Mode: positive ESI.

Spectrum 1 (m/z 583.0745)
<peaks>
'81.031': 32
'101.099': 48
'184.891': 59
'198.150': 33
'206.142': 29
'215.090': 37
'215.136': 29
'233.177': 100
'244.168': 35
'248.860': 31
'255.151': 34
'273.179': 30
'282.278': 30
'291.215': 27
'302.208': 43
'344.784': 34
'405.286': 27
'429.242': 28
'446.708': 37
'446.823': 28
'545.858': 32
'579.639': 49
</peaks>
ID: Reads as inorganic or metal-containing ion. A better scan would help confirm this. Estimated probability 0.74. tR 529 s.

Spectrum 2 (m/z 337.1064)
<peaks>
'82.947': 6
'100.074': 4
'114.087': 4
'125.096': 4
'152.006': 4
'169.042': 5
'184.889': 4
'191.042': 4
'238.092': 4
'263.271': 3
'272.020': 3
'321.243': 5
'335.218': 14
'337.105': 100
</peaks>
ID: Tentative composition C18H18NaO5+. A better scan would help confirm this. tR 529 s.

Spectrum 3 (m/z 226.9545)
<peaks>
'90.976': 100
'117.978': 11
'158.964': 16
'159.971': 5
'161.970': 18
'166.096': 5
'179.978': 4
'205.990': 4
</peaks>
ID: Reads as inorganic or metal-containing ion. Estimated probability 0.80. tR 539 s.

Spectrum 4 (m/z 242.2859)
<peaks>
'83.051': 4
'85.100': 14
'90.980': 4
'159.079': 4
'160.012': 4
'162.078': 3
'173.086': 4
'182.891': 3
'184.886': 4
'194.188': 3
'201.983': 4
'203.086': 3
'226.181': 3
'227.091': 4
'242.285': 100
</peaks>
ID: Tentative composition C16H36N+. A better scan would help confirm this. tR 540 s.

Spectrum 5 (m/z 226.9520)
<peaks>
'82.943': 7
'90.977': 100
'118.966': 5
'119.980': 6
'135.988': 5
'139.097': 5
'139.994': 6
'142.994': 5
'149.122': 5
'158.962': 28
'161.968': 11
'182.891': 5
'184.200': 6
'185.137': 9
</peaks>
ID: Reads as inorganic or metal-containing ion. Estimated probability 0.80. tR 540 s.

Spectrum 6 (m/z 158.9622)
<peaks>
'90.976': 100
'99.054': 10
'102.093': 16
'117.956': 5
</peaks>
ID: Reads as salt cluster ion (C2H2O4Na3+). Estimated probability 0.97. tR 541 s.

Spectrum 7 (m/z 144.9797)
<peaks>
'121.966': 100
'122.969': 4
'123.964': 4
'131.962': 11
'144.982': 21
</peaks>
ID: Reads as inorganic or metal-containing ion. A better scan would help confirm this. Estimated probability 0.50. tR 546 s.

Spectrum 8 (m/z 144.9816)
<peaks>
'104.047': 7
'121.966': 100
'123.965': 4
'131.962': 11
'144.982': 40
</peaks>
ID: Reads as inorganic or metal-containing ion. Estimated probability 0.80. tR 547 s.

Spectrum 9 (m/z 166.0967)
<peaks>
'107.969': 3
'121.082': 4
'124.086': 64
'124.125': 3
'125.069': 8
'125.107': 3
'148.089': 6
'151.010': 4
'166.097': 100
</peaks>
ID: Tentative composition C8H12N3O+. A better scan would help confirm this. Estimated probability 0.73. tR 550 s.
Annotated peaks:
- m/z 124.086 C6H10N3+ (C2H2O lost)
- m/z 166.097 precursor

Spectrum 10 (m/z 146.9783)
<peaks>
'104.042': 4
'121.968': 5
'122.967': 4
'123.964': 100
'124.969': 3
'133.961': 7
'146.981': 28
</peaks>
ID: Reads as inorganic or metal-containing ion. Estimated probability 0.80. tR 552 s.

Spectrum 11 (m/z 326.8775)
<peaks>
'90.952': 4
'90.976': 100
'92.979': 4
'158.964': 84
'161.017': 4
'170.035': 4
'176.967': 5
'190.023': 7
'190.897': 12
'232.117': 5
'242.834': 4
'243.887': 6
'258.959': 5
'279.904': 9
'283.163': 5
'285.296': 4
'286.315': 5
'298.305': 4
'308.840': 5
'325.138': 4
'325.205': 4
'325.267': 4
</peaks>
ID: Reads as inorganic or metal-containing ion. Estimated probability 0.80. tR 562 s.

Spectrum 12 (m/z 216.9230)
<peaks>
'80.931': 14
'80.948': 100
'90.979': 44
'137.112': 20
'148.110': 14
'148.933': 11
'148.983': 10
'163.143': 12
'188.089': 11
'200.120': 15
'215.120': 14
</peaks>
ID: Reads as salt cluster ion (C2H2O4ClNa4+). Estimated probability 0.97. tR 564 s.

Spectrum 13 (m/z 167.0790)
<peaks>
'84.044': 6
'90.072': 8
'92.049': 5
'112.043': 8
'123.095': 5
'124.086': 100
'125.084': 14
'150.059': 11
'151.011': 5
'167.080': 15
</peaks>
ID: By mass alone: 84.044 C4H6NO+. tR 565 s.

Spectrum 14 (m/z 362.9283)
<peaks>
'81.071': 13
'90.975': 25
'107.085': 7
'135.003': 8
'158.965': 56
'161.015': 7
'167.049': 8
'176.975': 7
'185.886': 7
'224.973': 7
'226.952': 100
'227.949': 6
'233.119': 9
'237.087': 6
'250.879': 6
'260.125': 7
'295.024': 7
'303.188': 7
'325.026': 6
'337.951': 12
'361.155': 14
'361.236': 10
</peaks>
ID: Reads as inorganic or metal-containing ion. Estimated probability 0.80. tR 567 s.

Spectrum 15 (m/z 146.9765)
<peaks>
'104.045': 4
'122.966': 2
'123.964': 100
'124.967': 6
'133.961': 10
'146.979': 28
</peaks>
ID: Reads as inorganic or metal-containing ion. Estimated probability 0.80. tR 572 s.

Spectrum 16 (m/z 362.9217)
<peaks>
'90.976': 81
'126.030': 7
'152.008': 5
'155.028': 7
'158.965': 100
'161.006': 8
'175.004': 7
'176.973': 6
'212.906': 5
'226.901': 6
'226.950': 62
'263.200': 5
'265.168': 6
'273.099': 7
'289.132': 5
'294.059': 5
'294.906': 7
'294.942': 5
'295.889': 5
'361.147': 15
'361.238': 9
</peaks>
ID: Reads as inorganic or metal-containing ion. Estimated probability 0.80. tR 573 s.

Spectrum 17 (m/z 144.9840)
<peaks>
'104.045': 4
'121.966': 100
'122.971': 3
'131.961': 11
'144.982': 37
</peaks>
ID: Tentative composition C5H2N2NaS+. A better scan would help confirm this. Much of the strong signal is not assigned to this ion. tR 574 s.

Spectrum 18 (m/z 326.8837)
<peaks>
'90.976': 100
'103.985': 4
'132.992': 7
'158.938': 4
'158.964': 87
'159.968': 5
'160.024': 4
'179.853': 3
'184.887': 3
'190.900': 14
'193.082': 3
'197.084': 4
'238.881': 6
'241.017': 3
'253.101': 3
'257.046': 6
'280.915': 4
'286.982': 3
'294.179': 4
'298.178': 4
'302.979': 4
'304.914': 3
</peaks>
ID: Reads as inorganic or metal-containing ion. A better scan would help confirm this. Estimated probability 0.69. tR 581 s.

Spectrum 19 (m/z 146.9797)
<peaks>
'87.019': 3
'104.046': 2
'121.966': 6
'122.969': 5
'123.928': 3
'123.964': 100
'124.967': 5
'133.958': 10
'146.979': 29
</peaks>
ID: Reads as inorganic or metal-containing ion. Estimated probability 0.80. tR 584 s.

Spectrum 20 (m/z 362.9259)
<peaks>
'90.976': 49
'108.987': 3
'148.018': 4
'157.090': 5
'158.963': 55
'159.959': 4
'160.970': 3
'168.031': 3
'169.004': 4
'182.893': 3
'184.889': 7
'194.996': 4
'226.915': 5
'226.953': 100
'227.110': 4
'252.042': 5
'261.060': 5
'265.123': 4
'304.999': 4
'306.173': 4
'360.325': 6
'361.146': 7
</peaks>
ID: Reads as inorganic or metal-containing ion. Estimated probability 0.80. tR 588 s.

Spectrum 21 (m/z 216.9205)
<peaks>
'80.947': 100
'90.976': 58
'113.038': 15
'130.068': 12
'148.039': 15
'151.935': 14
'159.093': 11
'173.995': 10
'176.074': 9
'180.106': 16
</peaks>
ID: Tentative composition C5H4Cl3O3+. A better scan would help confirm this. tR 591 s.

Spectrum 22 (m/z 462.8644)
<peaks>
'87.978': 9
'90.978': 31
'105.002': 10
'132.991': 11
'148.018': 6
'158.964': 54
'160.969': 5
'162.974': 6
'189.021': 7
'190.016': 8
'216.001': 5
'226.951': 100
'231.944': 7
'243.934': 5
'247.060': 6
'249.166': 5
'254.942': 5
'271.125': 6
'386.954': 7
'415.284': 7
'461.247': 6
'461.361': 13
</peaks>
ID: Reads as inorganic or metal-containing ion. A better scan would help confirm this. Estimated probability 0.70. tR 591 s.

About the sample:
Mass spectrometer: impact
Sample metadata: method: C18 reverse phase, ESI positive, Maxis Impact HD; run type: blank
Dataset: Malawi Legume Study
Repository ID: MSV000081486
